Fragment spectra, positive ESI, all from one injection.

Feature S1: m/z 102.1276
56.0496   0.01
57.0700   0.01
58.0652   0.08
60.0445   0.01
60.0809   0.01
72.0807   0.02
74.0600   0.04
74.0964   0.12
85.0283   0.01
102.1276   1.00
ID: [M+H]+ of C6H15N, probably Triethylamine, CCN(CC)CC. Retention time: 725 s.
Peak assignments: 57.0700 C4H9+ loss of C2H7N | 58.0652 C3H8N+ loss of C3H8 | 60.0809 C3H10N+ loss of C3H6 | 72.0807 C4H10N+ loss of C2H6 | 74.0964 C4H12N+ loss of C2H4 | 102.1276 C6H16N+ precursor
Possible structures for C6H15N [M+H]+ (probability): 75% Triethylamine, CCN(CC)CC | 25% none of these

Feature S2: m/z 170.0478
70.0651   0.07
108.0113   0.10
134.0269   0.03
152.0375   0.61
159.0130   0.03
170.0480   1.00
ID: [M+H]+ of C4H11NO4S; best candidate, uncertain: 2-(2-hydroxyethylamino)ethanesulfonic acid, O=S(=O)(O)CCNCCO. Class: Organic sulfonic acids and derivatives. Retention time: 730 s.
Peak assignments: 70.0651 C4H8N+ loss of H4O4S | 108.0113 C2H6NO2S+ loss of C2H6O2 | 134.0269 C4H8NO2S+ loss of 2 H2O | 152.0375 C4H10NO3S+ loss of H2O | 170.0480 C4H12NO4S+ precursor
Possible structures for C4H11NO4S [M+H]+ (probability): 58% 2-(2-hydroxyethylamino)ethanesulfonic acid, O=S(=O)(O)CCNCCO | 42% none of these

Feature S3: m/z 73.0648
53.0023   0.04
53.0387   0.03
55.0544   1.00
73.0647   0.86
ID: Likely formula C4H8O ([M+H]+, ion C4H9O+). Class: Organooxygen compounds. Retention time: 730 s.
Peak assignments: 55.0544 C4H7+ loss of H2O | 73.0647 C4H9O+ precursor
Possible structures for C4H8O [M+H]+ (probability): 47% Butanone, CCC(C)=O | 11% 2-methylpropanal, CC(C)C=O | 42% none of these

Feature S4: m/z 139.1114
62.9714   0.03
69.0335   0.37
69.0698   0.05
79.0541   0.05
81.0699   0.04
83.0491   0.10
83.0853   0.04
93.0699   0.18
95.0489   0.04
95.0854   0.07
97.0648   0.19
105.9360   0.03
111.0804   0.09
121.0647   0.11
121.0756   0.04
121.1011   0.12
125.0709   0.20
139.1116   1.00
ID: [M+H]+ of C9H14O; best candidate, uncertain: Isophorone, CC1=CC(=O)CC(C)(C)C1. Retention time: 732 s.
Peak assignments: 69.0335 C4H5O+ loss of C5H10 | 69.0698 C5H9+ loss of C4H6O | 79.0541 C6H7+ loss of C3H8O | 81.0699 C6H9+ loss of C3H6O | 83.0491 C5H7O+ loss of C4H8 | 83.0853 C6H11+ loss of C3H4O | 93.0699 C7H9+ loss of C2H6O | 95.0489 C6H7O+ loss of C3H8 | 95.0854 C7H11+ loss of C2H4O | 97.0648 C6H9O+ loss of C3H6 | 111.0804 C7H11O+ loss of C2H4 | 121.1011 C9H13+ loss of H2O | 139.1116 C9H15O+ precursor
Possible structures for C9H14O [M+H]+ (probability): 52% Isophorone, CC1=CC(=O)CC(C)(C)C1 | 48% none of these

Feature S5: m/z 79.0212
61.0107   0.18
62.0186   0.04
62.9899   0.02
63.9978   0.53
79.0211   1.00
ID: [M+H]+ of C2H6OS: Dimethyl sulfoxide, C[S+](C)[O-]. Retention time: 735 s.
Peak assignments: 61.0107 C2H5S+ loss of H2O | 79.0211 C2H7OS+ precursor
Possible structures for C2H6OS [M+H]+ (probability): 90% Dimethyl sulfoxide, C[S+](C)[O-] | 10% none of these

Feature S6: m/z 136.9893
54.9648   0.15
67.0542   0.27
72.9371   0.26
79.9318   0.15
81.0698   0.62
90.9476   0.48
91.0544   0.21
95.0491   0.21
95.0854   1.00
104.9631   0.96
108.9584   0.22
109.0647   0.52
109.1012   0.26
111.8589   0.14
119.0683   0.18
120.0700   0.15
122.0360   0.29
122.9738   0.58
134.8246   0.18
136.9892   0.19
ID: Reads as iron adduct ion (FeC2H9O3+). Retention time: 738 s.

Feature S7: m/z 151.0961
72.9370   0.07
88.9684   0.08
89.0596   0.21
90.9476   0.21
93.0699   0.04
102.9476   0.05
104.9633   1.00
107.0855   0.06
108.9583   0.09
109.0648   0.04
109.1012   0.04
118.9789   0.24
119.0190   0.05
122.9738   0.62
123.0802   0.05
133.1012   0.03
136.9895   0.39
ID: Likely formula C6H14O4 ([M+H]+, ion C6H15O4+). Some main peaks are unassigned, so the spectrum may be mixed. Retention time: 738 s.

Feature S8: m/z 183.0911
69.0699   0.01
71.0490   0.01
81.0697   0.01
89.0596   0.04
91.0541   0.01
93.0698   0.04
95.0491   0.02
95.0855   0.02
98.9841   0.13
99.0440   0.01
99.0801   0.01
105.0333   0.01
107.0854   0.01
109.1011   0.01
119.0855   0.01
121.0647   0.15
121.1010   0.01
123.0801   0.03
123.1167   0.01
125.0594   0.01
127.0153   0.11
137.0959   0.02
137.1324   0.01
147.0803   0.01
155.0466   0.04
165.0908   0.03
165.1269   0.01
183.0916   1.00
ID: Ion formula C12H11N2+; adduct and structure open. A better scan would help confirm this. Retention time: 739 s.

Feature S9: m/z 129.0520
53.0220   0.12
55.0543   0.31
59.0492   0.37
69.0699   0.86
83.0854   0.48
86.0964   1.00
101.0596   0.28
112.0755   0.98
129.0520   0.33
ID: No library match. No formula scored well. Low-mass fragments fit 59.0492 C3H7O+. Retention time: 739 s.

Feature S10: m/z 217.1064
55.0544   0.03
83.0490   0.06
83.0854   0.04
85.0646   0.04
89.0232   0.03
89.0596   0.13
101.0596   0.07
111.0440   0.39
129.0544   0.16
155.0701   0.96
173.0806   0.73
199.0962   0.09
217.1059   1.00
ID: Tentatively Lactone G (AA-DEG), O=C1CCCCC(=O)OCCOCCO1 or a related isomer (C10H16O5, [M+H]+). Retention time: 739 s.
Peak assignments: 83.0490 C5H7O+ loss of C5H10O4 | 83.0854 C6H11+ loss of C4H6O5 | 85.0646 C5H9O+ loss of C5H8O4 | 89.0596 C4H9O2+ loss of C6H8O3 | 101.0596 C5H9O2+ loss of C5H8O3 | 111.0440 C6H7O2+ loss of C4H10O3 | 129.0544 C6H9O3+ loss of C4H8O2 | 155.0701 C8H11O3+ loss of C2H6O2 | 173.0806 C8H13O4+ loss of C2H4O | 199.0962 C10H15O4+ loss of H2O | 217.1059 C10H17O5+ precursor
Possible structures for C10H16O5 [M+H]+ (probability): 47% Lactone G (AA-DEG), O=C1CCCCC(=O)OCCOCCO1 | 53% none of these

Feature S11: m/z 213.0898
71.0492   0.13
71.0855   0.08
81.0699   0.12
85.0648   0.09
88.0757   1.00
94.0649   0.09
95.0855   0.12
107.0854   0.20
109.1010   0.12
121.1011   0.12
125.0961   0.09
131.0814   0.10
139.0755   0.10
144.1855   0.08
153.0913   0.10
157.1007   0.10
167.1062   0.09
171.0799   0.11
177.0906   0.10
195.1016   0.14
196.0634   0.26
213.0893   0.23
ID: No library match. Tentative formulas, best first: C9H14ClN4+ 0.48. Losses from the precursor: NH3 to 196.0634, C2H2O to 171.0799. Low-mass fragments fit 121.1011 C9H13+, 109.1010 C8H13+, 107.0854 C8H11+, 95.0855 C7H11+, 94.0649 C6H8N+, 88.0757 C4H10NO+, 81.0699 C6H9+, 71.0855 C5H11+. Retention time: 740 s.

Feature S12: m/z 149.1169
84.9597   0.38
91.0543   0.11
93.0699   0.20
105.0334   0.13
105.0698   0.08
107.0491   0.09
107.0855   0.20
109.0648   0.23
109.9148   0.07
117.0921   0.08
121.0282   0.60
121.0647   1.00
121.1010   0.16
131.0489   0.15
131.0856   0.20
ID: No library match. No formula scored well. Low-mass fragments fit 117.0921 C6H13O2+. Retention time: 740 s.

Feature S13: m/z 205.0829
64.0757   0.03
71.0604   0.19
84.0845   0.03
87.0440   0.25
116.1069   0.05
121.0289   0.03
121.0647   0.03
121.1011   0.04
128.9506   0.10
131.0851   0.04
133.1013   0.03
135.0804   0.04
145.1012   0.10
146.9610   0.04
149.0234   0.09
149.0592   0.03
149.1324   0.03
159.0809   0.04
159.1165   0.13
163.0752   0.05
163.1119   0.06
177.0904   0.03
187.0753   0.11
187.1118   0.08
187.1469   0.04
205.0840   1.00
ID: Ion formula C10H14NaO3+; adduct and structure open. Another ion of the same compound would help confirm this. Retention time: 741 s.

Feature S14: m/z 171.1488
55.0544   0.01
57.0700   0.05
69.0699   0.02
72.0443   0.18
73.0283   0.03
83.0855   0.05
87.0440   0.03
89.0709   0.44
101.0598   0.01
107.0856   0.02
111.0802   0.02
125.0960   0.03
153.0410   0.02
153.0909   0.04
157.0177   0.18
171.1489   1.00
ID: Tentatively 3-Cyclohexyl-1,1-dimethylurea, CN(C)C(=O)NC1CCCCC1 or a related isomer (C9H18N2O, [M+H]+). Retention time: 741 s.
Peak assignments: 57.0700 C4H9+ loss of C5H10N2O | 72.0443 C3H6NO+ loss of C6H13N | 83.0855 C6H11+ loss of C3H8N2O | 89.0709 C3H9N2O+ loss of C6H10 | 107.0856 C8H11+ loss of CH8N2O | 111.0802 C7H11O+ loss of C2H8N2 | 125.0960 C8H13O+ loss of CH6N2 | 171.1489 C9H19N2O+ precursor
Possible structures for C9H18N2O [M+H]+ (probability): 29% 3-Cyclohexyl-1,1-dimethylurea, CN(C)C(=O)NC1CCCCC1 | 71% none of these

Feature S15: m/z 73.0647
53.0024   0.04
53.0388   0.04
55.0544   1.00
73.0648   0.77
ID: Likely formula C4H8O ([M+H]+, ion C4H9O+). Class: Organooxygen compounds. Retention time: 742 s.
Peak assignments: 55.0544 C4H7+ loss of H2O | 73.0648 C4H9O+ precursor
Possible structures for C4H8O [M+H]+ (probability): 47% Butanone, CCC(C)=O | 11% 2-methylpropanal, CC(C)C=O | 42% none of these

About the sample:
Acquired on: Q Exactive HF
This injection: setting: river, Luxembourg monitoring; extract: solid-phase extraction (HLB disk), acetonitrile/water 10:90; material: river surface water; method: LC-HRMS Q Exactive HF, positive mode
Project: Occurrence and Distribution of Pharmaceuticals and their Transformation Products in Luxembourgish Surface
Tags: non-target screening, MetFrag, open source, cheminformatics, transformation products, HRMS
